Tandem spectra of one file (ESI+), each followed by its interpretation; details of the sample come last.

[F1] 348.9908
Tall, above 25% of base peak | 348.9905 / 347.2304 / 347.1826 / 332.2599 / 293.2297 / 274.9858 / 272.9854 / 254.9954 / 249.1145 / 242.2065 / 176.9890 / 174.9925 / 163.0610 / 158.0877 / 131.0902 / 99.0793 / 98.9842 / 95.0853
Best ion formula, uncertain: C9H18Cl3NaO4P+. A better scan would help confirm this. Much of the strong signal is not assigned to this ion. Eluted at 4.3 min.

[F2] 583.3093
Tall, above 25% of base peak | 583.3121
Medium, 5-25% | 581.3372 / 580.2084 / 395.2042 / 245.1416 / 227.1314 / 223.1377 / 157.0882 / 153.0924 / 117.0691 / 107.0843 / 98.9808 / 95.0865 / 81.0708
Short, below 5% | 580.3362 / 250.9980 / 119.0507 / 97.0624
Composition C28H48NaO11+; not identified further. This ion alone may not settle the call. Eluted at 4.3 min.

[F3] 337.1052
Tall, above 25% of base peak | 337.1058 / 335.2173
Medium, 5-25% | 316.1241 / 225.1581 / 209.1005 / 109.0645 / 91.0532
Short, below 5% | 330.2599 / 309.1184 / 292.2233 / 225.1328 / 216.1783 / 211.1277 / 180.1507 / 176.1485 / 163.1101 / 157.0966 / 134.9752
Best ion formula, uncertain: C18H18NaO5+. This ion alone may not settle the call. Eluted at 4.3 min.

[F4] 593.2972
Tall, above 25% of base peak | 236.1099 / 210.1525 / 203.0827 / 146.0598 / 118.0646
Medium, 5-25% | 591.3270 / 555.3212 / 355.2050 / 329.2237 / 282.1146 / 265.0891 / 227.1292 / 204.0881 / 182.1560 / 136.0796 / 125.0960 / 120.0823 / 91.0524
Best ion formula, uncertain: C32H41N4O7+. (p = 0.87). Eluted at 4.3 min.
Annotated peaks: 118.0646: C8H8N+ | 125.0960: C8H13O+ | 146.0598: C9H8NO+ | 203.0827: C11H11N2O2+ | 227.1292: C13H15N4+ | 265.0891: C20H11N+• | 329.2237: C20H29N2O2+

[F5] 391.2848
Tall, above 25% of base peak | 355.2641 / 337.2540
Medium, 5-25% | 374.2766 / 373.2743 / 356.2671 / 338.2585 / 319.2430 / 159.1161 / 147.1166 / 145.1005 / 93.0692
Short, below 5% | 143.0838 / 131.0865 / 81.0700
[M+H-H2O]+ of C24H40O5; probably cholic acid, CC(CCC(=O)O)C1CCC2C3C(O)CC4CC(O)CCC4(C)C3CC(O)C12C or a near isomer. Likely class: Steroids and steroid derivatives. (p = 0.74). Eluted at 4.3 min.
Annotated peaks: 81.0700: C6H9+ | 93.0692: C7H9+ | 131.0865: C10H11+ | 145.1005: C11H13+ | 147.1166: C11H15+ | 159.1161: C12H15+ | 319.2430: C24H31+ (H8O4 lost) | 337.2540: C24H33O+ (3 H2O lost) | 355.2641: C24H35O2+ (2 H2O lost) | 373.2743: C24H37O3+ (H2O lost)
Chance of each structure: 0.35 cholic acid, CC(CCC(=O)O)C1CCC2C3C(O)CC4CC(O)CCC4(C)C3CC(O)C12C as [M+H-H2O]+ | 0.04 CC(CCC(=O)O)C1CCC2C3CCC4CC(O)CCC4(C)C34OC4CC12C as [M+H]+ | 0.04 3beta-Hydroxy-11-oxo-5beta-cholan-24-oic Acid, CC(CCC(=O)O)C1CCC2C3CCC4CC(O)CCC4(C)C3C(=O)CC12C as [M+H]+ | 0.04 CC(CCC(=O)O)C1CCC2C3C(O)CC4CC(O)CCC4(C)C3C(O)CC12C as [M+H-H2O]+ | 0.04 3alpha,12alpha,15alpha-Trihydroxy-5beta-cholan-24-oic Acid, CC(CCC(=O)O)C1CC(O)C2C3CCC4CC(O)CCC4(C)C3CC(O)C12C as [M+H-H2O]+ | 0.49 not listed

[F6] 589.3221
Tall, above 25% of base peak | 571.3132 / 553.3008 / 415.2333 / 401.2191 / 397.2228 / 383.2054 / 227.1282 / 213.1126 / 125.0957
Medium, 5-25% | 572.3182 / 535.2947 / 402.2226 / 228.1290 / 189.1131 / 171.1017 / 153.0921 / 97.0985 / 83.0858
Best ion formula, uncertain: C29H49O12+. Eluted at 4.3 min.
Annotated peaks: 83.0858: C6H11+ | 125.0957: C8H13O+ | 153.0921: C9H13O2+ | 171.1017: C9H15O3+ | 189.1131: C9H17O4+ | 213.1126: C11H17O4+ | 227.1282: C12H19O4+ | 397.2228: C21H33O7+ | 415.2333: C21H35O8+ | 553.3008: C29H45O10+ (2 H2O lost) | 571.3132: C29H47O11+ (H2O lost)

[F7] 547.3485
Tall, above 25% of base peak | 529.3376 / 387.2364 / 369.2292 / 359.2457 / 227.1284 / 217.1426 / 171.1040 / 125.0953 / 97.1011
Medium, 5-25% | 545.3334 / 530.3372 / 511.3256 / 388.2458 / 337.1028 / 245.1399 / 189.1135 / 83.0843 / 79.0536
Losses from the precursor: H2O to 529.3376. Fragments with one fitting formula: 97.1011 C7H13+. Tentative formulas, best first: C29H47N4O6+ (score 0.10, explains 82%). Eluted at 4.3 min.

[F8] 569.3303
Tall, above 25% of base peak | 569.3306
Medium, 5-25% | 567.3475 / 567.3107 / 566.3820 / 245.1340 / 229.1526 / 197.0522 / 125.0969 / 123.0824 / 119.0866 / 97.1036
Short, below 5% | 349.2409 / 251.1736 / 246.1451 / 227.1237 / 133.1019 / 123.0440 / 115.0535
Composition C28H50NaO10+; not identified further. This ion alone may not settle the call. Eluted at 4.4 min.

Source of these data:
Organism: Homo sapiens
Instrument: maXis
This injection: treatment: antibiotic use within <1 week; material: stool; clinical group: vaginal birth; extract: 90% EtOH
Study: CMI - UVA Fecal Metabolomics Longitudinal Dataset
